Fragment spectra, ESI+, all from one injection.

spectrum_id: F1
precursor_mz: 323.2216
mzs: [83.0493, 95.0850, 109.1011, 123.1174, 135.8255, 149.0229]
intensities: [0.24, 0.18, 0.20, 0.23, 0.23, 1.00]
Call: Tentative composition C19H31O4+. A better scan would help confirm this. Estimated probability 0.90. The spectrum may be mixed. Observed at 2.1 min. Energy setting: 30.
Fragment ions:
m/z 83.0493 C5H7O+
m/z 95.0850 C7H11+
m/z 109.1011 C8H13+
m/z 123.1174 C9H15+
m/z 149.0229 C8H5O3+

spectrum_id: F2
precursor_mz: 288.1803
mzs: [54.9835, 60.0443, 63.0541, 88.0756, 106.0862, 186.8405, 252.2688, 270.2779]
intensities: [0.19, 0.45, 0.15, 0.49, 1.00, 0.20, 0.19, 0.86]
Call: Tentative composition C14H26NO5+. Estimated probability 0.76. The spectrum may be mixed. Observed at 2.1 min. Energy setting: 30.
Fragment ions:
m/z 60.0443 C2H6NO+
m/z 88.0756 C4H10NO+
m/z 106.0862 C4H12NO2+

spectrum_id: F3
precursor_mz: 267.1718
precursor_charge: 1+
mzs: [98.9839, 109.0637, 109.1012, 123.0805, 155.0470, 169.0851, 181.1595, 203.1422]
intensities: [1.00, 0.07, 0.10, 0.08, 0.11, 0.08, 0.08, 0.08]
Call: Likely Tributyl phosphate, CCCCOP(=O)(OCCCC)OCCCC (C12H27O4P, [M+H]+). Likely class: Organic phosphoric acids and derivatives. Estimated probability 0.86. The spectrum may be mixed. Observed at 2.1 min. Energy setting: 30.
Candidates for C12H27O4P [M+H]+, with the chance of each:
0.86 Tributyl phosphate, CCCCOP(=O)(OCCCC)OCCCC
0.14 not listed
Fragment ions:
m/z 98.9839 H4O4P+
m/z 109.0637 C7H9O+
m/z 109.1012 C8H13+
m/z 123.0805 C8H11O+
m/z 155.0470 C4H12O4P+

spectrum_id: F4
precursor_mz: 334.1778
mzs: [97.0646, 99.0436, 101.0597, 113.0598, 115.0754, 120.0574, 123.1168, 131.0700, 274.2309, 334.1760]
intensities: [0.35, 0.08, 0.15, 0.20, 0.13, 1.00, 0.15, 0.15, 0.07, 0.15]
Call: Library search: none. Tentative formulas, best first: C15H29NO5P+ (93% of fragment height); C16H29ClNO4+ (93% of fragment height). If right, neutral C15H28NO5P, [M+H]+. Under C15H29NO5P+: peaks explained: 123.1168 C9H15+, 115.0754 C6H11O2+, 113.0598 C6H9O2+, 101.0597 C5H9O2+, 99.0436 C5H7O2+, 97.0646 C6H9O+. The spectrum may be mixed. Observed at 2.1 min. Energy setting: 30.

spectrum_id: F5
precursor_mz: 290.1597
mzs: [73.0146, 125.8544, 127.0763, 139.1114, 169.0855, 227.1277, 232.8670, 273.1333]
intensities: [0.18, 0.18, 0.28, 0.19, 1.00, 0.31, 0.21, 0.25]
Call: Ion C13H24NO6+, likely [M+NH4]+ of C13H20O6; structure open. Estimated probability 0.77. Observed at 2.1 min. Energy setting: 30.
Fragment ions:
m/z 139.1114 C9H15O+
m/z 169.0855 C9H13O3+
m/z 227.1277 C12H19O4+ loss of CH5NO2
m/z 273.1333 C13H21O6+ loss of NH3

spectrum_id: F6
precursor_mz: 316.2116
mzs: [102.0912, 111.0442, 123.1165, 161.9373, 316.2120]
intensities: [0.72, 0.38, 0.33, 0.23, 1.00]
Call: Tentative composition C16H30NO5+. Estimated probability 0.90. The spectrum may be mixed. Observed at 2.1 min. Energy setting: 30.
Fragment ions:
m/z 102.0912 C5H12NO+
m/z 111.0442 C6H7O2+
m/z 123.1165 C9H15+
m/z 316.2120 C16H30NO5+ (precursor)

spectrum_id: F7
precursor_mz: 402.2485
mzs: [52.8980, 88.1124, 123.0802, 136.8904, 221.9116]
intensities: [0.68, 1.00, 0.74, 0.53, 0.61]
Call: Tentative composition C20H36NO7+. This ion alone may not settle the call. Some main peaks are unassigned, so the spectrum may be mixed. The spectrum may be mixed. Observed at 2.1 min. Energy setting: 30.

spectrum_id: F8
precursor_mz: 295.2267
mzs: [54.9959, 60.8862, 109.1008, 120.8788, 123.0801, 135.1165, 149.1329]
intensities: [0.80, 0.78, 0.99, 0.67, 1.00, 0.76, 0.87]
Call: Tentative composition C18H31O3+. Estimated probability 0.59. The spectrum may be mixed. Observed at 2.1 min. Energy setting: 30.
Fragment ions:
m/z 109.1008 C8H13+
m/z 123.0801 C8H11O+
m/z 135.1165 C10H15+
m/z 149.1329 C11H17+

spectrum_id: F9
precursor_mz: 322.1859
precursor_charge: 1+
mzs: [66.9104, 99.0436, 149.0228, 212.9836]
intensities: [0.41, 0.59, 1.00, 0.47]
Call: Tentative composition C14H28NO7+. A better scan would help confirm this. Estimated probability 0.84. Observed at 2.1 min. Energy setting: 30.
Fragment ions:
m/z 99.0436 C5H7O2+
m/z 149.0228 C8H5O3+

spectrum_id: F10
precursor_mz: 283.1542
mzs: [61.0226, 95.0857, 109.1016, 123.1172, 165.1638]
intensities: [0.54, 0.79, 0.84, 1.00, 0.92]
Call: Ion formula C15H23O5+; adduct and structure open. A better scan would help confirm this. Estimated probability 0.93. The spectrum may be mixed. Observed at 2.1 min. Energy setting: 30.
Fragment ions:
m/z 95.0857 C7H11+
m/z 109.1016 C8H13+
m/z 123.1172 C9H15+
m/z 165.1638 C12H21+

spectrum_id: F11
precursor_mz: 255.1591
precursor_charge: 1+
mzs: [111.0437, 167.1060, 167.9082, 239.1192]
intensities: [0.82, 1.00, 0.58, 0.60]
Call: Tentative composition C14H23O4+. A better scan would help confirm this. Estimated probability 0.73. The spectrum may be mixed. Observed at 2.1 min. Energy setting: 30.
Fragment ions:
m/z 111.0437 C6H7O2+
m/z 167.1060 C10H15O2+ loss of C4H8O2

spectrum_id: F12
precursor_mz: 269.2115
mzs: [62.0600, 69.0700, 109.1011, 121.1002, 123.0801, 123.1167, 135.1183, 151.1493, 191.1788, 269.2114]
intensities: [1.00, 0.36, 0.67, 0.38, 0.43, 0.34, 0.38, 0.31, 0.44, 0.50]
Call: Tentative composition C16H29O3+. Estimated probability 0.55. The spectrum may be mixed. Observed at 2.1 min. Energy setting: 30.
Fragment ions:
m/z 69.0700 C5H9+
m/z 109.1011 C8H13+
m/z 121.1002 C9H13+
m/z 123.0801 C8H11O+
m/z 123.1167 C9H15+
m/z 191.1788 C14H23+ loss of C2H6O3
m/z 269.2114 C16H29O3+ (precursor)

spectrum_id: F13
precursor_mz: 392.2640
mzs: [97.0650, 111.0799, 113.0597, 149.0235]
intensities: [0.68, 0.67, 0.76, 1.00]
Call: Tentative composition C19H38NO7+. A better scan would help confirm this. Estimated probability 0.83. The spectrum may be mixed. Observed at 2.1 min. Energy setting: 30.
Fragment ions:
m/z 97.0650 C6H9O+
m/z 111.0799 C7H11O+
m/z 113.0597 C6H9O2+
m/z 149.0235 C8H5O3+

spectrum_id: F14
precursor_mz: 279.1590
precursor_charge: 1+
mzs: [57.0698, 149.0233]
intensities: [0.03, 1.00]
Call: Ion C16H23O4+, likely [M+H]+ of C16H22O4; structure open. Likely class: Benzene and substituted derivatives. Estimated probability 0.81. Observed at 2.1 min. Energy setting: 30.
Candidates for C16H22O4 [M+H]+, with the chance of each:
0.32 Dibutyl phthalate, CCCCOC(=O)c1ccccc1C(=O)OCCCC
0.06 Butyl isobutyl phthalate, CCCCOC(=O)c1ccccc1C(=O)OCC(C)C
0.05 Octyl hydrogen phthalate, CCCCCCCCOC(=O)c1ccccc1C(=O)O
0.57 not listed
Fragment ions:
m/z 149.0233 C8H5O3+

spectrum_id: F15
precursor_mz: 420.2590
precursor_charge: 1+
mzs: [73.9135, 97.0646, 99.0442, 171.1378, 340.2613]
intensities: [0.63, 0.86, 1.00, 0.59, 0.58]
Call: Tentative composition C20H38NO8+. A better scan would help confirm this. Estimated probability 0.77. Observed at 2.1 min. Energy setting: 30.
Fragment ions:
m/z 97.0646 C6H9O+
m/z 99.0442 C5H7O2+
m/z 171.1378 C10H19O2+

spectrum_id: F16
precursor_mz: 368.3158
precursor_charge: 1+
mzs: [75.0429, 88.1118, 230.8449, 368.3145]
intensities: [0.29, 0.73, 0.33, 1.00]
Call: Tentative composition C22H42NO3+. Estimated probability 0.72. The spectrum may be mixed. Observed at 2.1 min. Energy setting: 30.
Fragment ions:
m/z 88.1118 C5H14N+
m/z 368.3145 C22H42NO3+ (precursor)

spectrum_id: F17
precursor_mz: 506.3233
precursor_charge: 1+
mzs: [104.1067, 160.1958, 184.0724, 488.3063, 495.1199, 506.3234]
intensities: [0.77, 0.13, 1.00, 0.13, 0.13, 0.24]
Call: Ion C25H49NO7P+, likely [M+H]+ of C25H48NO7P; structure open. Likely class: Glycerophospholipids. A better scan would help confirm this. Estimated probability 0.86. The spectrum may be mixed. Observed at 2.1 min. Energy setting: 30.
Fragment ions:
m/z 104.1067 C5H14NO+
m/z 184.0724 C5H15NO4P+
m/z 506.3234 C25H49NO7P+ (precursor)

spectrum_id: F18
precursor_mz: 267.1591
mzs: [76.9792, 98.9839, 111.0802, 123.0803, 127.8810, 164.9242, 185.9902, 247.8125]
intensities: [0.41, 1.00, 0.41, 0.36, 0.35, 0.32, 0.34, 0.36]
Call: Ion formula C15H23O4+; adduct and structure open. A better scan would help confirm this. Some main peaks are unassigned, so the spectrum may be mixed. The spectrum may be mixed. Observed at 2.1 min. Energy setting: 30.

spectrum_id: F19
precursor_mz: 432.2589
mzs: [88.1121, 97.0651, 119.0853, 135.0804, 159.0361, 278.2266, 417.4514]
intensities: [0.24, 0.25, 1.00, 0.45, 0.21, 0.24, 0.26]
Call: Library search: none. No confident formula. Fragments with one fitting formula: 135.0804 C9H11O+, 119.0853 C9H11+, 97.0651 C6H9O+, 88.1121 C5H14N+. The spectrum may be mixed. Observed at 2.1 min. Energy setting: 30.

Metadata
Species: Caenorhabditis elegans
Acquired on: Thermo Orbitrap ID-X Tribrid
Study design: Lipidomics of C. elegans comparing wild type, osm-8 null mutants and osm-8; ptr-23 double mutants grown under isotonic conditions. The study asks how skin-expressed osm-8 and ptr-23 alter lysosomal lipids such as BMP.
Medium: NGM plates with OP50, 51 mM NaCl
Material: whole worms (day 1 adults)
Time: day 1 adult
Genotype: osm-8(dr170) mutant
Method: positive mode lipidomics, C18
Title: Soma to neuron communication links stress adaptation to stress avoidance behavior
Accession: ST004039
